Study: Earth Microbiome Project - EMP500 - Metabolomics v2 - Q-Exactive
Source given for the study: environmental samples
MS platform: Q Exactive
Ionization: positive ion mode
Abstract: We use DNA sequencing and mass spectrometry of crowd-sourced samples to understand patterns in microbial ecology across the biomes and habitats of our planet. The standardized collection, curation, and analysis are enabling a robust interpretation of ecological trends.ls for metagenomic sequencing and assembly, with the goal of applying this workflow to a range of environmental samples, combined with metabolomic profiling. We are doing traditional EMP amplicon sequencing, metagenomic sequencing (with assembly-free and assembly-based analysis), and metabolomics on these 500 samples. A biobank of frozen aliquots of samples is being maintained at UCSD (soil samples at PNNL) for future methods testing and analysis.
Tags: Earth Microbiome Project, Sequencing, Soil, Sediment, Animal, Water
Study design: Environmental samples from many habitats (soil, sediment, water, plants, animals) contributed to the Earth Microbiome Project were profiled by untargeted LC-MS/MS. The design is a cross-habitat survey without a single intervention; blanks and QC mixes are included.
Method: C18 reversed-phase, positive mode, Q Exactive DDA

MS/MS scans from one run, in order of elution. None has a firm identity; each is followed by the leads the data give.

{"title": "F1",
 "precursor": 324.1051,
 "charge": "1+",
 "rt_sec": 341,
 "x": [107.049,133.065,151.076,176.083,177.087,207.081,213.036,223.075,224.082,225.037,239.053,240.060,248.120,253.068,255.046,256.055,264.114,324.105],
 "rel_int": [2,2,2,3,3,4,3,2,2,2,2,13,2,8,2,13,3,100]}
Tentative formulas, best first: C19H18NO2S+ (score 0.85, explains 88%); C13H19NNaO7+ (score 0.14, explains 62%). Top candidate: [M+H]+ of C19H17NO2S. Under C19H18NO2S+: fragment formulas: 255.046 C15H11O2S+, 253.068 C16H13OS+, 239.053 C15H11OS+, 225.037 C14H9OS+, 223.075 C15H11O2+, 213.036 C13H9OS+, 207.081 C15H11O+, 151.076 C9H11O2+, 133.065 C9H9O+, 107.049 C7H7O+.

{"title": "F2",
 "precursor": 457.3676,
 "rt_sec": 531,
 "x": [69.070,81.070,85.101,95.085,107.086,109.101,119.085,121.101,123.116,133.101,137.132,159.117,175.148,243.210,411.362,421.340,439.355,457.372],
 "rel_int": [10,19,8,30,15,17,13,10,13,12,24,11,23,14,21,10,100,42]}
C30H49O3+; most likely C30H48O3 as [M+H]+. No structure assigned.
Annotated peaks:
  69.070 = C5H9+
  81.070 = C6H9+
  85.101 = C6H13+
  95.085 = C7H11+
  107.086 = C8H11+
  109.101 = C8H13+
  119.085 = C9H11+
  123.116 = C9H15+
  133.101 = C10H13+
  137.132 = C10H17+
  159.117 = C12H15+
  175.148 = C13H19+
  243.210 = C18H27+
  411.362 = C29H47O+ (loss of CH2O2)
  457.372 = C30H49O3+ precursor

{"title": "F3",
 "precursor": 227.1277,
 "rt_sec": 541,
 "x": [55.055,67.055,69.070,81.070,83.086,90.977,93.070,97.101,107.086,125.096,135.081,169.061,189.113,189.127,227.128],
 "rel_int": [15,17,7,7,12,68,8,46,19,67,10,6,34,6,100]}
Composition C12H19O4+; not identified further.
Annotated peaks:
  55.055 = C4H7+
  67.055 = C5H7+
  69.070 = C5H9+
  81.070 = C6H9+
  83.086 = C6H11+
  93.070 = C7H9+
  97.101 = C7H13+
  107.086 = C8H11+
  125.096 = C8H13O+
  135.081 = C9H11O+ (loss of C3H8O3)
  189.113 = C9H17O4+ (loss of C3H2)
  227.128 = C12H19O4+ precursor
